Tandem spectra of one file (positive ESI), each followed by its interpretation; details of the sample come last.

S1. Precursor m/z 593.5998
188.0689(38)
200.1235(40)
251.1658(31)
309.3252(115)
310.2464(50)
310.3118(1000) = C20H40NO+
311.2886(38)
311.3156(299)
312.3212(36)
327.3403(299)
527.4539(34)
590.5864(32)
591.4010(54)
593.5959(602) = C38H77N2O2+ precursor
Annotation: Tentative composition C38H77N2O2+. The call may need more than this one scan. RT = 12.3 min.
Candidates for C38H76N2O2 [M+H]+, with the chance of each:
- 0.45 CCCCCCCCCCCCCCCCCC(=O)NCCNC(=O)CCCCCCCCCCCCCCCCC
- 0.03 N-(2-aminoethyl)-N-octadecanoyloctadecanamide, CCCCCCCCCCCCCCCCCC(=O)N(CCN)C(=O)CCCCCCCCCCCCCCCCC
- 0.52 none of these

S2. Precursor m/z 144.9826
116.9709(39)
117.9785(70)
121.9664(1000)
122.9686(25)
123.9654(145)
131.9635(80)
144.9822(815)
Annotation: Reads as inorganic or metal-containing ion. RT = 12.4 min

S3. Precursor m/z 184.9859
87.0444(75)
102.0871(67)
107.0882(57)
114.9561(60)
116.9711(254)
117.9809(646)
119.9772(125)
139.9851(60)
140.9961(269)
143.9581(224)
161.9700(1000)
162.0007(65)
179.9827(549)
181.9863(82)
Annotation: Reads as inorganic or metal-containing ion. RT = 12.5 min

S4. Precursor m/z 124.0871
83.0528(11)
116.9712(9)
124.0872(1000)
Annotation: Tentative composition C6H10N3+. A better scan would help confirm this. RT = 12.6 min

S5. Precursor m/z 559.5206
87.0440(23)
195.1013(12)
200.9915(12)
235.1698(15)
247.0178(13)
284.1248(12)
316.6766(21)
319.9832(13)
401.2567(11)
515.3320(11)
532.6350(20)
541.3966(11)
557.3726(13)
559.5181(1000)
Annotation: The ion is C34H68N2NaO2+. Another ion of the same compound would help confirm this. RT = 12.7 min

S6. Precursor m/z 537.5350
281.2976(158)
282.2809(1000) = C18H36NO+
283.2848(292)
284.2820(24)
299.3094(260)
300.3044(46)
310.3157(25)
535.2707(23)
537.5370(556) = C34H69N2O2+ precursor
Annotation: Tentatively N-[2-(hexadecanoylamino)ethyl]hexadecanamide, CCCCCCCCCCCCCCCC(=O)NCCNC(=O)CCCCCCCCCCCCCCC or a related isomer (C34H68N2O2, [M+H]+). Class: Fatty Acyls. A better scan would help confirm this. RT = 12.7 min.
Candidates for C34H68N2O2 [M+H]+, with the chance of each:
- 0.63 N-[2-(hexadecanoylamino)ethyl]hexadecanamide, CCCCCCCCCCCCCCCC(=O)NCCNC(=O)CCCCCCCCCCCCCCC
- 0.37 none of these

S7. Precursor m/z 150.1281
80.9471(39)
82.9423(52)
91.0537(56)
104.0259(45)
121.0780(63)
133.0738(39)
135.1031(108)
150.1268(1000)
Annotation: Tentative composition C10H16N+. A better scan would help confirm this. RT = 12.8 min

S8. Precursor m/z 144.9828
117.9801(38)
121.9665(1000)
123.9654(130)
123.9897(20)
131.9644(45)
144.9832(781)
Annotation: Reads as inorganic or metal-containing ion. RT = 12.9 min

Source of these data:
Organism: Mus musculus
MS platform: maXis
This injection: treatment: saline, no Streptococcus; material: brain
Project: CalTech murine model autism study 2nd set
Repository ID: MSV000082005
